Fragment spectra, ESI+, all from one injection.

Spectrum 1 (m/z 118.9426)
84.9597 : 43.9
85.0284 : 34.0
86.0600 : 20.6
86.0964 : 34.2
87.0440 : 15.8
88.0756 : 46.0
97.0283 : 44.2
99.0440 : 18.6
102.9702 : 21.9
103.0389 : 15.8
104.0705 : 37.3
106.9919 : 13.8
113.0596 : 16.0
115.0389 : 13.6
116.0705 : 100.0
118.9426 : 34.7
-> Reads as inorganic or metal-containing ion. This scan alone may not settle the call.

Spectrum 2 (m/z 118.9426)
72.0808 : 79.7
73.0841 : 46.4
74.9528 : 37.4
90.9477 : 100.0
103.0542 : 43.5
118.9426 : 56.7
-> Reads as iron adduct ion (FeCH3O3+). This scan alone may not settle the call.

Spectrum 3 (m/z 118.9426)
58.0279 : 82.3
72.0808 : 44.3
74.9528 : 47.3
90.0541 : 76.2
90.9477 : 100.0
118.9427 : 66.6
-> Reads as iron adduct ion (FeCH3O3+). This scan alone may not settle the call.

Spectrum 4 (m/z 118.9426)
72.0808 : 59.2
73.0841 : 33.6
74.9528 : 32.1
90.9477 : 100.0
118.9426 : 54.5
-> Reads as iron adduct ion (FeCH3O3+). This scan alone may not settle the call.

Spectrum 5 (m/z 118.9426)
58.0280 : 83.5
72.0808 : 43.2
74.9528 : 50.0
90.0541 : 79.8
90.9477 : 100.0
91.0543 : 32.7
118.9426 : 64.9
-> Reads as iron adduct ion (FeCH3O3+). This scan alone may not settle the call.

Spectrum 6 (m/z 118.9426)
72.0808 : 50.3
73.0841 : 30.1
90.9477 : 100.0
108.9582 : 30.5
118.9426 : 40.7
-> Reads as iron adduct ion (FeCH3O3+). This scan alone may not settle the call.

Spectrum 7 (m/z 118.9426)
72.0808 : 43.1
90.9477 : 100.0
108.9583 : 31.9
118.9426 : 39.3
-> Reads as iron adduct ion (FeCH3O3+). This scan alone may not settle the call.

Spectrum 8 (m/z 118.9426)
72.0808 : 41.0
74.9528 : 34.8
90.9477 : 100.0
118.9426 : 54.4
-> Reads as iron adduct ion (FeCH3O3+). This scan alone may not settle the call.

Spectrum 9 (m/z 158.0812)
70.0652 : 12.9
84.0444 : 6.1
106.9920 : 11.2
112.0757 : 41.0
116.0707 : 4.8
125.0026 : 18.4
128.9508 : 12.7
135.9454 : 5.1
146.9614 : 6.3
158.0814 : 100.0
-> Losses from the precursor: C2H2O to 116.0707, CH2O2 to 112.0757. Main product ions: 112.0757 C6H10NO+, 84.0444 C4H6NO+, 70.0652 C4H8N+. [M+H]+ of C7H11NO3, probably N-acetylproline, CC(=O)N1CCCC1C(=O)O.
Chance of each structure for C7H11NO3 [M+H]+: 75% N-acetylproline, CC(=O)N1CCCC1C(=O)O; 25% something else

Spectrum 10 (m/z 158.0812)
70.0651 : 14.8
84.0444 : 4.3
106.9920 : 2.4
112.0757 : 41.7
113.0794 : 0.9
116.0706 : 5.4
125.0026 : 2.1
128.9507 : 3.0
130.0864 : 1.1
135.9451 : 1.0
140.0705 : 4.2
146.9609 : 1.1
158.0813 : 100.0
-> Losses from the precursor: H2O to 140.0705, C2H2O to 116.0706, CH2O2 to 112.0757. Fragments: 116.0706 C5H10NO2+, 112.0757 C6H10NO+, 70.0651 C4H8N+. [M+H]+ of C7H11NO3, probably N-acetylproline, CC(=O)N1CCCC1C(=O)O. Class: Carboxylic acids and derivatives.
Chance of each structure for C7H11NO3 [M+H]+: 81% N-acetylproline, CC(=O)N1CCCC1C(=O)O; 19% something else

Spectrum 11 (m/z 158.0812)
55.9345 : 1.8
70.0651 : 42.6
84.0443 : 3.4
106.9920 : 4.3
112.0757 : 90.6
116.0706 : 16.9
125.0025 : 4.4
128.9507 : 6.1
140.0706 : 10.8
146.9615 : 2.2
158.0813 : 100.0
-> Losses from the precursor: H2O to 140.0706, C2H2O to 116.0706, CH2O2 to 112.0757. Fragments: 140.0706 C7H10NO2+, 116.0706 C5H10NO2+, 112.0757 C6H10NO+, 70.0651 C4H8N+. [M+H]+ of C7H11NO3, probably N-acetylproline, CC(=O)N1CCCC1C(=O)O. Class: Carboxylic acids and derivatives.
Chance of each structure for C7H11NO3 [M+H]+: 82% N-acetylproline, CC(=O)N1CCCC1C(=O)O; 18% something else

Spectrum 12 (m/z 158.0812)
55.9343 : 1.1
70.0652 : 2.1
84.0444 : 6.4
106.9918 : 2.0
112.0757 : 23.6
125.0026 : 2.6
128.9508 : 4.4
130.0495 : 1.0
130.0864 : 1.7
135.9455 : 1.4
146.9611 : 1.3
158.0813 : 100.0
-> Losses from the precursor: CH2O2 to 112.0757. Assigned ions: 112.0757 C6H10NO+, 84.0444 C4H6NO+, 70.0652 C4H8N+. [M+H]+ of C7H11NO3, probably N-acetylproline, CC(=O)N1CCCC1C(=O)O.
Chance of each structure for C7H11NO3 [M+H]+: 74% N-acetylproline, CC(=O)N1CCCC1C(=O)O; 26% something else

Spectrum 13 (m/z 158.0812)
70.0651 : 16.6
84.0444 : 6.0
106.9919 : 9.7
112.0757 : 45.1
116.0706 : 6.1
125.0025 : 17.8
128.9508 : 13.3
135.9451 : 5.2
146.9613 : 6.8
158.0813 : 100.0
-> Losses from the precursor: C2H2O to 116.0706, CH2O2 to 112.0757. Main product ions: 112.0757 C6H10NO+, 70.0651 C4H8N+. [M+H]+ of C7H11NO3, probably N-acetylproline, CC(=O)N1CCCC1C(=O)O.
Chance of each structure for C7H11NO3 [M+H]+: 75% N-acetylproline, CC(=O)N1CCCC1C(=O)O; 25% something else

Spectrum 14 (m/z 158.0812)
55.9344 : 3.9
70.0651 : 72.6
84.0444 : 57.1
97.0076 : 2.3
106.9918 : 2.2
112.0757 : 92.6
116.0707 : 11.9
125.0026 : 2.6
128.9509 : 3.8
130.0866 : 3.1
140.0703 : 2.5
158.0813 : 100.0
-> Losses from the precursor: C2H2O to 116.0707, CH2O2 to 112.0757. Assigned ions: 112.0757 C6H10NO+, 84.0444 C4H6NO+, 70.0651 C4H8N+. [M+H]+ of C7H11NO3, probably N-acetylproline, CC(=O)N1CCCC1C(=O)O. Class: Carboxylic acids and derivatives.
Chance of each structure for C7H11NO3 [M+H]+: 80% N-acetylproline, CC(=O)N1CCCC1C(=O)O; 20% something else

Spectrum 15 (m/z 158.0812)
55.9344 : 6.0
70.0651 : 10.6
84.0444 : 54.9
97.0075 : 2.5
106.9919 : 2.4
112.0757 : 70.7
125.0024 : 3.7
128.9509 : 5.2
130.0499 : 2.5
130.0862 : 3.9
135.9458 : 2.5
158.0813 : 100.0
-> Losses from the precursor: CH2O2 to 112.0757. Main product ions: 130.0862 C6H12NO2+, 112.0757 C6H10NO+, 84.0444 C4H6NO+, 70.0651 C4H8N+. [M+H]+ of C7H11NO3, probably N-acetylproline, CC(=O)N1CCCC1C(=O)O.
Chance of each structure for C7H11NO3 [M+H]+: 73% N-acetylproline, CC(=O)N1CCCC1C(=O)O; 27% something else
